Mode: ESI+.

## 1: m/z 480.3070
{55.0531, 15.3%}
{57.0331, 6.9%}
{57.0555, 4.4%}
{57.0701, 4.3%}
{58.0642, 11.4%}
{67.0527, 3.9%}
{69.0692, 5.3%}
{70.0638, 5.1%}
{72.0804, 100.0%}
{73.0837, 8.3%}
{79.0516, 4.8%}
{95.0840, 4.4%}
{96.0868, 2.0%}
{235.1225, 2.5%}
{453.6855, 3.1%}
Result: Likely the lipid LPE 18:1 (C23H46NO7P, [M+H]+). A better scan would help confirm this. Estimated probability 0.75. Observed at 136 s.
Peak formulas, by exact mass: 95.0840: C7H11+ | 72.0804: C4H10N+ | 70.0638: C4H8N+ | 69.0692: C5H9+ | 58.0642: C3H8N+ | 57.0701: C4H9+ | 57.0331: C3H5O+ | 55.0531: C4H7+

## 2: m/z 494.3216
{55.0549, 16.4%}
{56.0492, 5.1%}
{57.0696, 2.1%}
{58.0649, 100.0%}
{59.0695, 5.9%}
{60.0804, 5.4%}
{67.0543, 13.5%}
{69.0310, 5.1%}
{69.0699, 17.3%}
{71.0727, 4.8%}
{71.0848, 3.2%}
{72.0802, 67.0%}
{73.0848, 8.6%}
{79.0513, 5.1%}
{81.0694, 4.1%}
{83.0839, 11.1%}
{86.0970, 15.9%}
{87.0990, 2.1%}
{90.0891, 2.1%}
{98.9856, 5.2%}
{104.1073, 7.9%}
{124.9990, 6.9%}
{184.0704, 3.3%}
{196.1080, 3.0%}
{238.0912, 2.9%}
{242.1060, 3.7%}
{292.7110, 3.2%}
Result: Ion formula probably C24H49NO7P+. Estimated probability 0.51. Observed at 145 s.
Peak formulas, by exact mass: 124.9990: C2H6O4P+ | 104.1073: C5H14NO+ | 86.0970: C5H12N+ | 83.0839: C6H11+ | 81.0694: C6H9+ | 72.0802: C4H10N+ | 69.0699: C5H9+ | 67.0543: C5H7+ | 60.0804: C3H10N+ | 58.0649: C3H8N+ | 56.0492: C3H6N+ | 55.0549: C4H7+

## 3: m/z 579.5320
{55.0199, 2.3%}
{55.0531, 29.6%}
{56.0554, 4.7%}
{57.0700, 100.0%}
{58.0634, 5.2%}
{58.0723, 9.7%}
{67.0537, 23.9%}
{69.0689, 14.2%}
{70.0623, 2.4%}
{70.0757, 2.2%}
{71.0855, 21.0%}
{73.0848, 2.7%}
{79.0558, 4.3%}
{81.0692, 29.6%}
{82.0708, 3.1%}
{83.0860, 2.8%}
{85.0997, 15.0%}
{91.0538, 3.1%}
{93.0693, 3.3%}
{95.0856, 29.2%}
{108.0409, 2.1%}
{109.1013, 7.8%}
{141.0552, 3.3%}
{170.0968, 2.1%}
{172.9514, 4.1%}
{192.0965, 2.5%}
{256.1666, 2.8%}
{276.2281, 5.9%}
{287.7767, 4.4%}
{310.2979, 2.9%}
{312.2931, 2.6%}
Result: Ion formula probably C37H71O4+. Estimated probability 0.51. Observed at 166 s.
Peak formulas, by exact mass: 109.1013: C8H13+ | 95.0856: C7H11+ | 85.0997: C6H13+ | 81.0692: C6H9+ | 71.0855: C5H11+ | 69.0689: C5H9+ | 67.0537: C5H7+ | 57.0700: C4H9+ | 55.0531: C4H7+

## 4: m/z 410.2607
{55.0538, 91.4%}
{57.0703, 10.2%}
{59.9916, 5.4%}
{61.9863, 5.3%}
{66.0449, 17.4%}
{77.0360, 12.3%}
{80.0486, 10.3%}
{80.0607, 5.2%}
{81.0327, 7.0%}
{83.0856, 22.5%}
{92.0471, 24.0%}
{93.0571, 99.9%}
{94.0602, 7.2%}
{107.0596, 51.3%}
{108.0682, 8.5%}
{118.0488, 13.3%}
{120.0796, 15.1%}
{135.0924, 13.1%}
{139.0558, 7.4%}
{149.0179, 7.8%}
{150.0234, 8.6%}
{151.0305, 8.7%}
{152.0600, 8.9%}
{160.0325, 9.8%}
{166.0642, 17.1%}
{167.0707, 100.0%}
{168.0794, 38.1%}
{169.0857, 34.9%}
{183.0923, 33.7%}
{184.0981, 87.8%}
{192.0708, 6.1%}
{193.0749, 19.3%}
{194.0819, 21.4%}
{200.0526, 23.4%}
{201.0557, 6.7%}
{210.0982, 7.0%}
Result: Ion formula probably C25H36N3S+. Estimated probability 0.78. Observed at 168 s.
Peak formulas, by exact mass: 200.0526: C12H10NS+ | 193.0749: C13H9N2+ | 183.0923: C12H11N2+ | 168.0794: C12H10N+ | 166.0642: C12H8N+ | 151.0305: C7H7N2S+ | 149.0179: C7H5N2S+ | 139.0558: C8H11S+ | 135.0924: C8H11N2+ | 120.0796: C8H10N+ | 107.0596: C6H7N2+ | 83.0856: C6H11+ | 80.0486: C5H6N+ | 59.9916: CH2NS+ | 57.0703: C4H9+ | 55.0538: C4H7+

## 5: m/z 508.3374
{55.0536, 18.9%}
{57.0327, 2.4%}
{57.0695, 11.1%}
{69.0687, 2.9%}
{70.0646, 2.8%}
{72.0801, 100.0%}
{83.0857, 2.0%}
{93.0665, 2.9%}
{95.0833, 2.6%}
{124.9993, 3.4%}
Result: Fragments with one fitting formula: 72.0801 C4H10N+, 57.0695 C4H9+, 55.0536 C4H7+. Tentative formulas, best first: C27H46N3O6+ (87% of fragment height). Observed at 156 s.

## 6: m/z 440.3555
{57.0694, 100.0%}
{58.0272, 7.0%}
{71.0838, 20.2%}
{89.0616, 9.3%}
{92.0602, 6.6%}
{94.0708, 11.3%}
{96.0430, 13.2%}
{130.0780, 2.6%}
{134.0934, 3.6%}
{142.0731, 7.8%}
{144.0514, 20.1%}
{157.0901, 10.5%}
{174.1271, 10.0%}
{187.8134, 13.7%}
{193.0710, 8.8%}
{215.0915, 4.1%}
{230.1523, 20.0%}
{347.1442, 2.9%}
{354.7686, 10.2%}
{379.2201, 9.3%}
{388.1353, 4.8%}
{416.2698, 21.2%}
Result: [M+NH4]+ of C22H46O7; a weak lead is CCCCCCCCCCOCCOCCOCCOCCOCCOCCO or something close to it. A better scan would help confirm this. Estimated probability 0.65. Observed at 141 s.
Ranked candidates for C22H46O7 [M+NH4]+: 0.65 CCCCCCCCCCOCCOCCOCCOCCOCCOCCO | 0.35 other
Peak formulas, by exact mass: 193.0710: C7H13O6+ | 174.1271: C12H16N+ | 71.0838: C5H11+ | 57.0694: C4H9+

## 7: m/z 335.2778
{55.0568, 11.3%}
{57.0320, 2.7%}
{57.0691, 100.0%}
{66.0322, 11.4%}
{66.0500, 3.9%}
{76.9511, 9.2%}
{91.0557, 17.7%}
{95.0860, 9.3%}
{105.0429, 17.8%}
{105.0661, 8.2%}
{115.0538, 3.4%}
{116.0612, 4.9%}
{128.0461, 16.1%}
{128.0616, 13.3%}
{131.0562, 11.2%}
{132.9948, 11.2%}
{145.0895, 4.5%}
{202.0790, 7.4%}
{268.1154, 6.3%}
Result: Ion formula probably C18H39O5+. A better scan would help confirm this. Observed at 142 s.

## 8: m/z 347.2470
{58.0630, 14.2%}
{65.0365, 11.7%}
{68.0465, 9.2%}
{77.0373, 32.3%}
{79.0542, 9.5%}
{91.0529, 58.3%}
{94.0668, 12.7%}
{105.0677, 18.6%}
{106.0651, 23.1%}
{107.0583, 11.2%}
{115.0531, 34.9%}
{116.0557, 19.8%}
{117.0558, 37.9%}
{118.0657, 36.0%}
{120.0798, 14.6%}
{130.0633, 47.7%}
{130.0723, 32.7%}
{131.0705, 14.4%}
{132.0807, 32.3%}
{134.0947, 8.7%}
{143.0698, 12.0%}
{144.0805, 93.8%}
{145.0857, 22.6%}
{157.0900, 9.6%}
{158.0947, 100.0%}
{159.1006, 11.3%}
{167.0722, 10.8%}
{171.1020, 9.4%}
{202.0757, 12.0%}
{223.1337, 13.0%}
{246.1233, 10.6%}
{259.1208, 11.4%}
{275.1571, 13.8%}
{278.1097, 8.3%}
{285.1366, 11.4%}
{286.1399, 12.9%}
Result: Ion formula probably C24H31N2+. Estimated probability 0.57. Observed at 149 s.
Ranked candidates for C24H30N2 [M+H]+: 0.16 CC1=CC(C)(C)Nc2ccc(C3(C)CC(C)(C)Nc4ccccc43)cc21 | 0.84 other
Peak formulas, by exact mass: 158.0947: C11H12N+ | 144.0805: C10H10N+ | 134.0947: C9H12N+ | 132.0807: C9H10N+ | 130.0633: C9H8N+ | 120.0798: C8H10N+ | 118.0657: C8H8N+ | 115.0531: C9H7+ | 106.0651: C7H8N+ | 91.0529: C7H7+ | 79.0542: C6H7+ | 77.0373: C6H5+

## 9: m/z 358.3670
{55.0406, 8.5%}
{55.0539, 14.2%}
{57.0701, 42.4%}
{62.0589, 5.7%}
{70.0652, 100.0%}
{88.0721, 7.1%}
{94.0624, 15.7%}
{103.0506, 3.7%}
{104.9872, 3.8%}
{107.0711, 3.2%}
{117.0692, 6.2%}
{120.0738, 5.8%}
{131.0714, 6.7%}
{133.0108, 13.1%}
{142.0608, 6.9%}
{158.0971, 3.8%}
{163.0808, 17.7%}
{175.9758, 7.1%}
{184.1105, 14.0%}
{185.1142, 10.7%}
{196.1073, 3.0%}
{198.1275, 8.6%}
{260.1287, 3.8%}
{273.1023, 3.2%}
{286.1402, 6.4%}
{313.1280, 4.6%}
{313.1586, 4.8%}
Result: Ion formula probably C22H48NO2+. Class: Fatty Acyls. Estimated probability 0.86. Observed at 167 s.
Peak formulas, by exact mass: 57.0701: C4H9+ | 55.0539: C4H7+

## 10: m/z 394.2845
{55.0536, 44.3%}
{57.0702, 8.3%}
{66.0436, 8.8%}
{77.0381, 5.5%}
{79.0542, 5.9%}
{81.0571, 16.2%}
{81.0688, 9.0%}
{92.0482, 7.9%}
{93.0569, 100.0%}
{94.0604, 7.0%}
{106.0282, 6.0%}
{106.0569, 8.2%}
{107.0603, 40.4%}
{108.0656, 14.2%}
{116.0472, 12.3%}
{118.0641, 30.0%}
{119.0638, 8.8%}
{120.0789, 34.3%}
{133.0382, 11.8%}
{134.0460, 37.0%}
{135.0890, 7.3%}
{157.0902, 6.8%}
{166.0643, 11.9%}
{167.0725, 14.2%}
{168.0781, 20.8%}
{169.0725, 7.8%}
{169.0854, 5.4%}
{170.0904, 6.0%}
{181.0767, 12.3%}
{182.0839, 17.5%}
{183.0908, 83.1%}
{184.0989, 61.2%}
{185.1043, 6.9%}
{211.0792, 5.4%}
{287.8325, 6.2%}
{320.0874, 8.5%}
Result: Fragments with one fitting formula: 79.0542 C6H7+, 57.0702 C4H9+, 55.0536 C4H7+. Observed at 159 s.

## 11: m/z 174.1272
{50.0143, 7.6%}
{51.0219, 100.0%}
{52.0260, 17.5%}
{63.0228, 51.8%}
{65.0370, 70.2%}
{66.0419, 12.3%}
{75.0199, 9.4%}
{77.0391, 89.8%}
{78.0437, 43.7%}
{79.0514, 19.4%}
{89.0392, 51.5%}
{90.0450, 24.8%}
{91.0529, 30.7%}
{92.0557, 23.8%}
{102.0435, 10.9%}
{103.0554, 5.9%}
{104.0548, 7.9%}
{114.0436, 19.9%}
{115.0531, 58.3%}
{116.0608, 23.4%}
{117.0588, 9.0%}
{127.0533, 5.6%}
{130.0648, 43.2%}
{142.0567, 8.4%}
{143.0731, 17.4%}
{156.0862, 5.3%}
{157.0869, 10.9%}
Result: Tentatively 2,2,4-Trimethyl-1,2-dihydroquinoline, CC1=CC(C)(C)Nc2ccccc21 (C12H15N, [M+H]+). Estimated probability 0.55. Observed at 147 s.
Ranked candidates for C12H15N [M+H]+: 0.55 2,2,4-Trimethyl-1,2-dihydroquinoline, CC1=CC(C)(C)Nc2ccccc21 | 0.45 other
Peak formulas, by exact mass: 130.0648: C9H8N+ (C3H8 lost) | 115.0531: C9H7+ (C3H9N lost) | 103.0554: C8H7+ (C4H9N lost) | 91.0529: C7H7+ (C5H9N lost) | 89.0392: C7H5+ (C5H11N lost) | 77.0391: C6H5+ (C6H11N lost) | 65.0370: C5H5+ | 63.0228: C5H3+ | 51.0219: C4H3+

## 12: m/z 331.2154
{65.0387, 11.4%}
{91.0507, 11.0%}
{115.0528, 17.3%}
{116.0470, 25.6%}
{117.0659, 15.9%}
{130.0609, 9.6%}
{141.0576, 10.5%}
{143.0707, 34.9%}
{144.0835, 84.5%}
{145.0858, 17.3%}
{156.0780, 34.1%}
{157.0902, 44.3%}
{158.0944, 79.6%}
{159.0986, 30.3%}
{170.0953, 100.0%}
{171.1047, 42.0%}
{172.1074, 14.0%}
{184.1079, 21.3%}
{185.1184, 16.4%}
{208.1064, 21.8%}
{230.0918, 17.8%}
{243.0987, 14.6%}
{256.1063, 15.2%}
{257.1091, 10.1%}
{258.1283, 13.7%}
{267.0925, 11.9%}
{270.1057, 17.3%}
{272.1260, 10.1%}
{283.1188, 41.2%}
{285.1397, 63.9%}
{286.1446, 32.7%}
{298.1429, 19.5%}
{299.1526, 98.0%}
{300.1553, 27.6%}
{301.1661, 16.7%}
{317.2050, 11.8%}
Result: [M]+ of C23H27N2; a weak lead is CN1C(=CC2=[N+](C)c3ccccc3C2(C)C)C(C)(C)c2ccccc21 or something close to it. Some main peaks are unassigned, so the spectrum may be mixed. Observed at 149 s.

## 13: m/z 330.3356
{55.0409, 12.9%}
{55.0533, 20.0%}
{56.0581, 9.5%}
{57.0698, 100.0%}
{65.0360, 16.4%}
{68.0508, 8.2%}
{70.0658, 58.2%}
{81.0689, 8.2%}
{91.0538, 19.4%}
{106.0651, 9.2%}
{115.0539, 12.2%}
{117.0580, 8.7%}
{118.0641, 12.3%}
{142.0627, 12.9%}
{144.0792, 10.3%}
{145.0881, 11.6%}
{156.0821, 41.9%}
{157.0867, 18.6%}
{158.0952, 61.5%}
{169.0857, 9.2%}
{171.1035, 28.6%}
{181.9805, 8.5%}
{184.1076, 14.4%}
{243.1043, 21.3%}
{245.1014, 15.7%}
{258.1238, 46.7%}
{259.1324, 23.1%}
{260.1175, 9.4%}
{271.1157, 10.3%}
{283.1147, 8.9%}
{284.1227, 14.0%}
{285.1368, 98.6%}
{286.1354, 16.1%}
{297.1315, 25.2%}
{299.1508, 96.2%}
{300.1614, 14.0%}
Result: Ion formula probably C20H44NO2+. Some main peaks are unassigned, so the spectrum may be mixed. Observed at 147 s.

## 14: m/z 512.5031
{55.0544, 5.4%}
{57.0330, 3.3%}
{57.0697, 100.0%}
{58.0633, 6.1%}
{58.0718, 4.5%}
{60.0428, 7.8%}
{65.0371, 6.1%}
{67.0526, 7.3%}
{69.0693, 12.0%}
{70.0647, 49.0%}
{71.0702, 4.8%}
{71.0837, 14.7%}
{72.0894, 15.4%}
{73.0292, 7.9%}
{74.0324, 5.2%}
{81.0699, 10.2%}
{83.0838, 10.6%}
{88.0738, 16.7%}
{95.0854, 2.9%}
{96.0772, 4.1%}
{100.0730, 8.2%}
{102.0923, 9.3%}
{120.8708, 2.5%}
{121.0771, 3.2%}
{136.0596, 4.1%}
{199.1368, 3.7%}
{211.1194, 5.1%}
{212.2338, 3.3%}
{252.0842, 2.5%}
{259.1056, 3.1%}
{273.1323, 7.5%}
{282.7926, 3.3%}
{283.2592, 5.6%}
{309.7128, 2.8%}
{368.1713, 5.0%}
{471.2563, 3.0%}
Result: Tentative formulas, best first: C32H66NO3+ (84% of fragment height). Assuming C32H66NO3+: fragment formulas: 102.0923 C5H12NO+, 88.0738 C4H10NO+, 83.0838 C6H11+, 81.0699 C6H9+, 73.0292 C3H5O2+, 71.0837 C5H11+, 70.0647 C4H8N+, 69.0693 C5H9+, 67.0526 C5H7+, 65.0371 C5H5+, 60.0428 C2H6NO+, 58.0633 C3H8N+, 57.0697 C4H9+, 55.0544 C4H7+. Observed at 162 s.

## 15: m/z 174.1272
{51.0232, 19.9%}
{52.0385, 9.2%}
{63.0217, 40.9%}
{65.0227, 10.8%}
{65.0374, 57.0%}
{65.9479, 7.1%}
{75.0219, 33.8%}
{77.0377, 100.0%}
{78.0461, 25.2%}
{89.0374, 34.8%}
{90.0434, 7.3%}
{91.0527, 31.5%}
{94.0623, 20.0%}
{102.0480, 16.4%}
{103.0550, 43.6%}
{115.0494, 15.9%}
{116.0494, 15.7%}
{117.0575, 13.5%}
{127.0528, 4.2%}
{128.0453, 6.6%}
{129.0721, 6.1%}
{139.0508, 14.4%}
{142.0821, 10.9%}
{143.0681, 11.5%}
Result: Tentatively 2,2,4-Trimethyl-1,2-dihydroquinoline, CC1=CC(C)(C)Nc2ccccc21 (C12H15N, [M+H]+). Estimated probability 0.54. Observed at 169 s.
Ranked candidates for C12H15N [M+H]+: 0.54 2,2,4-Trimethyl-1,2-dihydroquinoline, CC1=CC(C)(C)Nc2ccccc21 | 0.46 other
Peak formulas, by exact mass: 116.0494: C8H6N+ (C4H10 lost) | 103.0550: C8H7+ (C4H9N lost) | 91.0527: C7H7+ (C5H9N lost) | 89.0374: C7H5+ (C5H11N lost) | 77.0377: C6H5+ (C6H11N lost) | 65.0374: C5H5+ | 63.0217: C5H3+ | 51.0232: C4H3+

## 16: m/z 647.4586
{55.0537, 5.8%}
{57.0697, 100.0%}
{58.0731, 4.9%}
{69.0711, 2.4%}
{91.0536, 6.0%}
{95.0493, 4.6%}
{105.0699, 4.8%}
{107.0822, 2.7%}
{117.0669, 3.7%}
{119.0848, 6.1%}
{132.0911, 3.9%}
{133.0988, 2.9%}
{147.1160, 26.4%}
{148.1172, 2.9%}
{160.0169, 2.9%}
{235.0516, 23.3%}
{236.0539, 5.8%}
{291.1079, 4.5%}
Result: Tentatively Irgafos 168, CC(C)(C)c1ccc(OP(Oc2ccc(C(C)(C)C)cc2C(C)(C)C)Oc2ccc(C(C)(C)C)cc2C(C)(C)C)c(C(C)(C)C)c1 (C42H63O3P, [M+H]+). Estimated probability 0.53. Observed at 158 s.
Ranked candidates for C42H63O3P [M+H]+: 0.53 Irgafos 168, CC(C)(C)c1ccc(OP(Oc2ccc(C(C)(C)C)cc2C(C)(C)C)Oc2ccc(C(C)(C)C)cc2C(C)(C)C)c(C(C)(C)C)c1 | 0.47 other
Peak formulas, by exact mass: 147.1160: C11H15+ | 119.0848: C9H11+ | 105.0699: C8H9+ | 91.0536: C7H7+ | 57.0697: C4H9+ | 55.0537: C4H7+

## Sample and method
Organism or sample type: Antarctic bacteria
Mass spectrometer: Agilent QTOF
Treatment: lipopolysaccharide (LPS)
Medium: YES
Study: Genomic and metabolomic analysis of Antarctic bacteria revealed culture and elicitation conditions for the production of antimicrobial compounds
